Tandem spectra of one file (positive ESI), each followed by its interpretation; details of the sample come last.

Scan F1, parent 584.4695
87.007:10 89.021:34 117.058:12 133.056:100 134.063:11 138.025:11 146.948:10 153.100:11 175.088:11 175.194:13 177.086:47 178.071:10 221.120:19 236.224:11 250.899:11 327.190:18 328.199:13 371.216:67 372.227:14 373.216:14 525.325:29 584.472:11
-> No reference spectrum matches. Formula: undetermined. Fragments with one fitting formula: 87.007 C3H3O3+. Eluted at 6.5 min.

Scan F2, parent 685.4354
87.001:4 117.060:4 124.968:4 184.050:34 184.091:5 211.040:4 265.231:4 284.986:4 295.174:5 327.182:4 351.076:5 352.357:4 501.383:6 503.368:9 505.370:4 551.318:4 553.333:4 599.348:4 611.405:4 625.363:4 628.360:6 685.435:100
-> Ion formula probably C42H63NaO4P+. This ion alone may not settle the call. Eluted at 6.7 min.

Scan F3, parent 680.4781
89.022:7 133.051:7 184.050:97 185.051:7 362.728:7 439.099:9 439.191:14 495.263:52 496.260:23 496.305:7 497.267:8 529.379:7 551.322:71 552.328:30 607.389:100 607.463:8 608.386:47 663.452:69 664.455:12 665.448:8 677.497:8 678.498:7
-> Ion formula probably C42H67NO4P+. Eluted at 6.8 min.
Fragment ions: m/z 663.452 C42H64O4P+ (loss of NH3) | m/z 608.386 C37H55NO4P+ (loss of C5H12) | m/z 607.389 C38H56O4P+ (loss of C4H11N) | m/z 496.260 C29H39NO4P+ (loss of C13H28) | m/z 495.263 C30H40O4P+ (loss of C12H27N)

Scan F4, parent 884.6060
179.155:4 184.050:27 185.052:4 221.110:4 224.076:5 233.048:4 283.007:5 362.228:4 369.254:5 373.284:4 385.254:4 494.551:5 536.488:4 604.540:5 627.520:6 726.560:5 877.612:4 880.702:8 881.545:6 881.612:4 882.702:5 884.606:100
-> Tentatively the lipid Hex2Cer 34:1;O2 (C46H87NO13, [M+Na]+). This ion alone may not settle the call. Eluted at 6.9 min.
Fragment ions: m/z 884.606 precursor | m/z 362.228 C19H33NNaO4+ | m/z 224.076 C7H14NO7+

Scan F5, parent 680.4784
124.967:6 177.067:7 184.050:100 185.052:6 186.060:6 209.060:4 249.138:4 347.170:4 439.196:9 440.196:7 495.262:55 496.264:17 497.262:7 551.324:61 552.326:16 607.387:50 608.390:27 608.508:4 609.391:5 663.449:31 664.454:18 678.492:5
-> Ion formula probably C42H67NO4P+. This scan alone may not settle the call. Eluted at 7.0 min.

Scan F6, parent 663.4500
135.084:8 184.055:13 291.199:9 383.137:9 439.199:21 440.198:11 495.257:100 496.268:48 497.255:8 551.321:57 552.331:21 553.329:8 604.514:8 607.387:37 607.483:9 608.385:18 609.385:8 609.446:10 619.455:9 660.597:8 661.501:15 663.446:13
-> Ion formula C42H64O4P+; adduct and structure open. This scan alone may not settle the call. Much of the strong signal is not assigned to this ion. Eluted at 7.1 min.

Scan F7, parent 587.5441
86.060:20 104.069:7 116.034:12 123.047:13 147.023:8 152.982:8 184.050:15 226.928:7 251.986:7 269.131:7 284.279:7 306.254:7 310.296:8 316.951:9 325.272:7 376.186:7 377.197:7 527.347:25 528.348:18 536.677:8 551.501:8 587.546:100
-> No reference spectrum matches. Formula: undetermined. Fragments with one fitting formula: 116.034 C4H6NO3+, 86.060 C4H8NO+. Eluted at 7.5 min.

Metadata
Organism: Homo sapiens
Instrument: maXis
Method: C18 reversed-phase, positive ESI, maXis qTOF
Material: sputum
Study: Cross Sectional CF Sputum Samples
